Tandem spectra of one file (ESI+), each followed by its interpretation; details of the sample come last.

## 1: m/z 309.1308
strong (>30%): 309.1294 [C14H22NaO6+ precursor]
medium (5-30%): 59.0494 [C3H7O+] 81.0699 [C6H9+] 93.0699 [C7H9+] 99.0440 [C5H7O2+] 101.0598 [C5H9O2+] 107.0855 [C8H11+] 109.0648 [C7H9O+] 121.1011 [C9H13+ (loss of C5H9NaO6)] 123.0804 [C8H11O+ (loss of C6H11NaO5)] 135.0804 [C9H11O+ (loss of C5H11NaO5)] 145.1011 [C11H13+ (loss of C3H9NaO6)] 147.1168 [C11H15+ (loss of C3H7NaO6)] 163.1115 [C11H15O+ (loss of C3H7NaO5)] 266.1285 273.1840 291.1583 291.1945
Call: Ion formula probably C14H22NaO6+. This ion alone may not settle the call. Elutes at 240 s.

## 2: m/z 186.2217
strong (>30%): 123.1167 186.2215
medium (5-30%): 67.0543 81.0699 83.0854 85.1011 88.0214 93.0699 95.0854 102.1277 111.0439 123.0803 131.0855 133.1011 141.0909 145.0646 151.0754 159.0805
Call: Ion formula probably C12H28N+. Elutes at 236 s.

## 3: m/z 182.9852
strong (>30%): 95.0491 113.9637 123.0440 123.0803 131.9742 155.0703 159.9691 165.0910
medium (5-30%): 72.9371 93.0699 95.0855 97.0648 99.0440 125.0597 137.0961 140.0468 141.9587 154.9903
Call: Reads as iron adduct ion (FeC5H7N2O2+). A better scan would help confirm this. Elutes at 239 s.

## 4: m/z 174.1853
strong (>30%): 58.0654 [C3H8N+ (loss of C7H16O)] 174.1852 [C10H24NO+ precursor]
medium (5-30%): 62.0602 [C2H8NO+ (loss of C8H16)] 119.0855 133.1012
weak (<5%): 57.0701 [C4H9+ (loss of C6H15NO)] 69.0699 [C5H9+ (loss of C5H15NO)] 71.0855 [C5H11+ (loss of C5H13NO)] 81.0700 [C6H9+ (loss of C4H15NO)] 83.0855 [C6H11+ (loss of C4H13NO)] 87.0440 95.0854 [C7H11+ (loss of C3H13NO)] 105.0698 131.0541 131.0853 140.0594 147.0804 156.1746 [C10H22N+ (loss of H2O)]
Call: Ion C10H24NO+, likely [M+H]+ of C10H23NO; structure open. Elutes at 238 s.

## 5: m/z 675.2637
strong (>30%): 151.0389 [C8H7O3+]
medium (5-30%): 137.0597 [C8H9O2+] 169.0494 [C8H9O4+] 313.0915 [C14H17O8+]
weak (<5%): 125.0597 152.0423 163.0752 [C10H11O2+] 295.0809
Call: Tentatively COc1cc(CC(CO)C(CO)Cc2ccc(OC3OC(COC(=O)c4ccc(O)c(OC)c4)C(O)C(O)C3O)c(OC)c2)ccc1O or a related isomer (C34H42O14, [M+H]+). Likely class: Lignan glycosides. Elutes at 238 s.
Structure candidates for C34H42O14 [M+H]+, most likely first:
  41% COc1cc(CC(CO)C(CO)Cc2ccc(OC3OC(COC(=O)c4ccc(O)c(OC)c4)C(O)C(O)C3O)c(OC)c2)ccc1O
  59% other

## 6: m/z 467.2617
strong (>30%): 467.2637 [C23H40NaO8+ precursor]
medium (5-30%): 89.0597 [C4H9O2+] 251.1251 [C12H20NaO4+] 305.1570 [C12H26NaO7+ (loss of C11H14O)] 351.1772 [C17H28NaO6+ (loss of C6H12O2)] 409.2205 449.2533
weak (<5%): 59.0494 [C3H7O+] 87.0440 [C4H7O2+] 99.0442 [C5H7O2+] 133.0861 [C6H13O3+] 137.0596 [C8H9O2+] 165.0895 [C8H14NaO2+] 252.1283 265.1417 [C13H22NaO4+] 309.1661 [C15H26NaO5+ (loss of C8H14O3)] 325.1612 [C15H26NaO6+ (loss of C8H14O2)] 335.1819 [C17H28NaO5+ (loss of C6H12O3)]
Call: Ion C23H40NaO8+, likely [M+Na]+ of C23H40O8; structure open. Elutes at 237 s.

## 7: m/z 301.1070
strong (>30%): 301.1069 [C17H17O5+ precursor]
medium (5-30%): 71.0492 [C4H7O+] 85.0284 [C4H5O2+] 91.0541 [C7H7+] 107.0492 [C7H7O+ (loss of C10H10O4)] 119.0491 [C8H7O+ (loss of C9H10O4)] 155.1430 181.0647 [C13H9O+ (loss of C4H8O4)] 195.0805 [C14H11O+ (loss of C3H6O4)] 213.0910 [C14H13O2+ (loss of C3H4O3)] 223.0754 [C15H11O2+ (loss of C2H6O3)] 226.0622 [C14H10O3+•] 241.0860 [C15H13O3+ (loss of C2H4O2)] 257.0591
weak (<5%): 95.0856 [C7H11+] 153.0699 [C12H9+ (loss of C5H8O5)] 198.0674 [C13H10O2+•] 209.0597 [C14H9O2+ (loss of C3H8O3)]
Call: Ion formula probably C17H17O5+. Elutes at 237 s.

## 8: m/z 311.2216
strong (>30%): 93.0699 [C7H9+] 95.0855 [C7H11+] 99.0441 [C5H7O2+] 107.0855 [C8H11+] 108.0444 123.0805 [C8H11O+ (loss of C10H20O3)] 125.0961 [C8H13O+ (loss of C10H18O3)] 127.1117 [C8H15O+ (loss of C10H16O3)] 156.0113 156.0767 275.2009 [C18H27O2+ (loss of 2 H2O)] 293.2117 [C18H29O3+ (loss of H2O)]
medium (5-30%): 71.0492 [C4H7O+] 81.0699 [C6H9+] 99.0805 [C6H11O+] 109.1012 [C8H13+] 155.1066 [C9H15O2+ (loss of C9H16O2)] 165.1272 [C11H17O+ (loss of C7H14O3)]
Call: Ion formula probably C18H31O4+. Elutes at 239 s.

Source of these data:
Source given for the study: built environment
Mass spectrometer: Q Exactive
Method: C18 positive ESI Q Exactive Plus
Extract: 50% ethanol
Material: cloth surface swab
Surface location: floor_by_exit
Setting: research building
Study: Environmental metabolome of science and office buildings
Tags: built environment
MassIVE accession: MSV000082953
